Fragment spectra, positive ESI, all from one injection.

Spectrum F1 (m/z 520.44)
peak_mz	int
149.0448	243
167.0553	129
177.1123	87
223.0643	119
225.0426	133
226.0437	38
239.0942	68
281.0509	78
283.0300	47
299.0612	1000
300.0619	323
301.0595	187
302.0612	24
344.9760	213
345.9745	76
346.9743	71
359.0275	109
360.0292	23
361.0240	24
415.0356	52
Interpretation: Likely siloxane background ion. It comes off at 65.4 min.

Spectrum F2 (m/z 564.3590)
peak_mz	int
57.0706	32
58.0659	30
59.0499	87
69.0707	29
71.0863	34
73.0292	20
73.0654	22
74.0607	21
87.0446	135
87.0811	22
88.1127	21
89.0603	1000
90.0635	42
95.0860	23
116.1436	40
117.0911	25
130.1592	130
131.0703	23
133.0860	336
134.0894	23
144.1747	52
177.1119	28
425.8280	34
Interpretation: Fragments with one fitting formula: 144.1747 C9H22N+, 130.1592 C8H20N+, 89.0603 C4H9O2+, 87.0446 C4H7O2+, 59.0499 C3H7O+. Often a marker: 89.0603 (polyethylene glycol unit); isomers are possible. It comes off at 65.4 min.

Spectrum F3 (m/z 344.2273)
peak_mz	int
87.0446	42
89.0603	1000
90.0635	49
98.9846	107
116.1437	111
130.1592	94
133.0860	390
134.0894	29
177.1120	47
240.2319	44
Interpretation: Fragments with one fitting formula: 130.1592 C8H20N+, 116.1437 C7H18N+, 89.0603 C4H9O2+. Often a marker: 89.0603 (polyethylene glycol unit); isomers are possible. It comes off at 65.5 min.

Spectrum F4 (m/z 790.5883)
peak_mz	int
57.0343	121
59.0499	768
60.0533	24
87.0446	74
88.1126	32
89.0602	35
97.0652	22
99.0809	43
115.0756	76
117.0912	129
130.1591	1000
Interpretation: Fragments with one fitting formula: 130.1591 C8H20N+, 117.0912 C6H13O2+, 115.0756 C6H11O2+, 87.0446 C4H7O2+, 59.0499 C3H7O+, 57.0343 C3H5O+. It comes off at 65.5 min.

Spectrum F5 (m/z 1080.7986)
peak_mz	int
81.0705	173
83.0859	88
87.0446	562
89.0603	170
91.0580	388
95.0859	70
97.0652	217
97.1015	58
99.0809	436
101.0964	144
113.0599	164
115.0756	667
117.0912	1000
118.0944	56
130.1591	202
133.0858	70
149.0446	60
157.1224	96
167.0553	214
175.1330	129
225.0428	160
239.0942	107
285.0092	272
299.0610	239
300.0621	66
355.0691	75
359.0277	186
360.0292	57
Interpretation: Fragments with one fitting formula: 130.1591 C8H20N+, 117.0912 C6H13O2+, 115.0756 C6H11O2+, 99.0809 C6H11O+, 97.0652 C6H9O+, 89.0603 C4H9O2+, 87.0446 C4H7O2+, 81.0705 C6H9+. Often a marker: 89.0603 (polyethylene glycol unit); isomers are possible. It comes off at 65.5 min.

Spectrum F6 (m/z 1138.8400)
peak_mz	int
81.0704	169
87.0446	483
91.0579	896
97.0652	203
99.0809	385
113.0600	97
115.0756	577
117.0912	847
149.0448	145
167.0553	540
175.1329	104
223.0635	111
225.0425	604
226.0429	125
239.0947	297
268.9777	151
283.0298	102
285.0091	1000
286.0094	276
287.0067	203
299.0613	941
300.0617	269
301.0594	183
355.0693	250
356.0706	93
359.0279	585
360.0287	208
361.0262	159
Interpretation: Likely siloxane background ion. A better scan would help confirm this. It comes off at 65.5 min.

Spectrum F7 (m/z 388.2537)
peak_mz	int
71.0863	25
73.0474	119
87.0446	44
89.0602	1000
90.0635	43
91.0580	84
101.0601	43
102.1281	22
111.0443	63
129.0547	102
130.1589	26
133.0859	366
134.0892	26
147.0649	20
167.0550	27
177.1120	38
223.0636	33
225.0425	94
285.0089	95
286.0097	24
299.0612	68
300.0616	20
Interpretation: Fragments with one fitting formula: 111.0443 C6H7O2+, 89.0602 C4H9O2+. Often a marker: 89.0602 (polyethylene glycol unit); isomers are possible. It comes off at 65.5 min.

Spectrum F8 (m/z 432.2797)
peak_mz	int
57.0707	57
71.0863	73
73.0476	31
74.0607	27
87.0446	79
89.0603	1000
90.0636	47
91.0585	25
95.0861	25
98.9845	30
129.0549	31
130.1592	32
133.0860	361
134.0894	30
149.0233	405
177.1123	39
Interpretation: Fragments with one fitting formula: 89.0603 C4H9O2+, 87.0446 C4H7O2+, 71.0863 C5H11+, 57.0707 C4H9+. Often a marker: 89.0603 (polyethylene glycol unit); isomers are possible. It comes off at 65.5 min.

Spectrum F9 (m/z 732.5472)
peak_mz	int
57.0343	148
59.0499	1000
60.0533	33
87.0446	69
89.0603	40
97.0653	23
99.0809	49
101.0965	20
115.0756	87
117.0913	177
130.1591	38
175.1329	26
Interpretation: Fragments with one fitting formula: 117.0913 C6H13O2+, 115.0756 C6H11O2+, 87.0446 C4H7O2+, 59.0499 C3H7O+, 57.0343 C3H5O+. It comes off at 65.6 min.

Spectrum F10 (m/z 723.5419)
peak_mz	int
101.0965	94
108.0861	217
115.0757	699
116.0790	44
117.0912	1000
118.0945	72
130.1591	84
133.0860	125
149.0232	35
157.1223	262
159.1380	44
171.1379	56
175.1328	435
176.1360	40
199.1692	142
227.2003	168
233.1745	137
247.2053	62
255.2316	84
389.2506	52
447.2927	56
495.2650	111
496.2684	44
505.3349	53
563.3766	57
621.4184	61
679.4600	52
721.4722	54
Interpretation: Fragments with one fitting formula: 130.1591 C8H20N+, 117.0912 C6H13O2+, 115.0757 C6H11O2+, 101.0965 C6H13O+. It comes off at 65.6 min.

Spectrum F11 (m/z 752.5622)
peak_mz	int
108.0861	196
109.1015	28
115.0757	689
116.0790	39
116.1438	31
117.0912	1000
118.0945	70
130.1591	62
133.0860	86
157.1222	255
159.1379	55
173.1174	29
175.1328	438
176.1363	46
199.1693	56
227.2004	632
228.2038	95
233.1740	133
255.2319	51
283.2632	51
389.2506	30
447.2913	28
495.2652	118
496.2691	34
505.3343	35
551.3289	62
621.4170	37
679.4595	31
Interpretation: Fragments with one fitting formula: 130.1591 C8H20N+, 117.0912 C6H13O2+, 115.0757 C6H11O2+. It comes off at 65.6 min.

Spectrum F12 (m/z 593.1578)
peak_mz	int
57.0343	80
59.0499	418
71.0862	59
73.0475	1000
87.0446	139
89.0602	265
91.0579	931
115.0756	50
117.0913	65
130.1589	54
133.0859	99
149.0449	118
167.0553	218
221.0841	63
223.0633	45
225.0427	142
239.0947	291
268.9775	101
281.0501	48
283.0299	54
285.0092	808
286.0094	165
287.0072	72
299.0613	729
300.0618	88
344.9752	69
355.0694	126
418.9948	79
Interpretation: Likely siloxane background ion. It comes off at 65.6 min.

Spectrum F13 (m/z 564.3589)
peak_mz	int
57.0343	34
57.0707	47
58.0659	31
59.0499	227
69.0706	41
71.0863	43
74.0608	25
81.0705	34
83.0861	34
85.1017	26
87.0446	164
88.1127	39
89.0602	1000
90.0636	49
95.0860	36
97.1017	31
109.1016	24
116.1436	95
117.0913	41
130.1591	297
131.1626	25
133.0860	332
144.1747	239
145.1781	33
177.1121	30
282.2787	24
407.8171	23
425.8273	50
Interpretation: Fragments with one fitting formula: 144.1747 C9H22N+, 130.1591 C8H20N+, 116.1436 C7H18N+, 89.0602 C4H9O2+, 87.0446 C4H7O2+, 59.0499 C3H7O+. Often a marker: 89.0602 (polyethylene glycol unit); isomers are possible. It comes off at 65.6 min.

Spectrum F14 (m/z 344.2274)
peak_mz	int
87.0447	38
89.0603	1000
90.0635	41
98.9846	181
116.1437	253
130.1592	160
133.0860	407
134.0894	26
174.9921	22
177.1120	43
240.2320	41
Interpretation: Fragments with one fitting formula: 130.1592 C8H20N+, 116.1437 C7H18N+, 89.0603 C4H9O2+. Often a marker: 89.0603 (polyethylene glycol unit); isomers are possible. It comes off at 65.6 min.

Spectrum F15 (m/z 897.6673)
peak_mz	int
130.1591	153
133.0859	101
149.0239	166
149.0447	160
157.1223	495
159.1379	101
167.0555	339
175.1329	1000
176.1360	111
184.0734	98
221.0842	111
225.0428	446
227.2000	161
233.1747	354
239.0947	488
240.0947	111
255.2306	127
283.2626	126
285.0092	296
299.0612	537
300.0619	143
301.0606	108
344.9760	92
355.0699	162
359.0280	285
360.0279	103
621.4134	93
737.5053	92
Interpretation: Likely siloxane background ion. A better scan would help confirm this. It comes off at 65.6 min.

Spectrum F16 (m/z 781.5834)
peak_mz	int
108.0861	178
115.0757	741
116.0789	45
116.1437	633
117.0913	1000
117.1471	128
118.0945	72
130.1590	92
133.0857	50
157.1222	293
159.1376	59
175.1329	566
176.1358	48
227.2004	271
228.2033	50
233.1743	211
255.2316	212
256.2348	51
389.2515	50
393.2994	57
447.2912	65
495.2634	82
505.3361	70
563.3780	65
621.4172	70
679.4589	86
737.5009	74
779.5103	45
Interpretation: Fragments with one fitting formula: 130.1590 C8H20N+, 117.0913 C6H13O2+, 116.1437 C7H18N+, 115.0757 C6H11O2+. It comes off at 65.6 min.

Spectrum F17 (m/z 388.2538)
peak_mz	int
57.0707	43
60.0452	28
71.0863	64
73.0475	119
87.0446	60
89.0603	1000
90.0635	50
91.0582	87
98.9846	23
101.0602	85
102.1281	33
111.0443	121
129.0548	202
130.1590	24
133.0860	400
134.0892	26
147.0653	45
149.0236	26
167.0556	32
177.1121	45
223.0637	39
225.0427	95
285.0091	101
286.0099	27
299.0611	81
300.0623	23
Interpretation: Fragments with one fitting formula: 129.0548 C6H9O3+, 111.0443 C6H7O2+, 101.0602 C5H9O2+, 89.0603 C4H9O2+, 87.0446 C4H7O2+, 71.0863 C5H11+. Often a marker: 89.0603 (polyethylene glycol unit); isomers are possible. It comes off at 65.7 min.

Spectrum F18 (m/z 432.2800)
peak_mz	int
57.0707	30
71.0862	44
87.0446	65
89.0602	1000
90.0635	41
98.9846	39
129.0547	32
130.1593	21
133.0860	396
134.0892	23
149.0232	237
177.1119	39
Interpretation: Fragments with one fitting formula: 89.0602 C4H9O2+, 87.0446 C4H7O2+. Often a marker: 89.0602 (polyethylene glycol unit); isomers are possible. It comes off at 65.7 min.

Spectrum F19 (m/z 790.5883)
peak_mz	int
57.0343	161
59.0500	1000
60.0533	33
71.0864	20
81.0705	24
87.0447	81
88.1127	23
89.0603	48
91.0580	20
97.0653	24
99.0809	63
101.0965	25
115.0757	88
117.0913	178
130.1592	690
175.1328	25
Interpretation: Fragments with one fitting formula: 130.1592 C8H20N+, 117.0913 C6H13O2+, 115.0757 C6H11O2+, 99.0809 C6H11O+, 87.0447 C4H7O2+, 59.0500 C3H7O+, 57.0343 C3H5O+. It comes off at 65.7 min.

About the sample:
Species: Theonella swinhoei
MS platform: Q Exactive
Preparation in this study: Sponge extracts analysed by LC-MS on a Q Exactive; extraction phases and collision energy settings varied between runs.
Title: Theonella swinhoei (white chemotype)
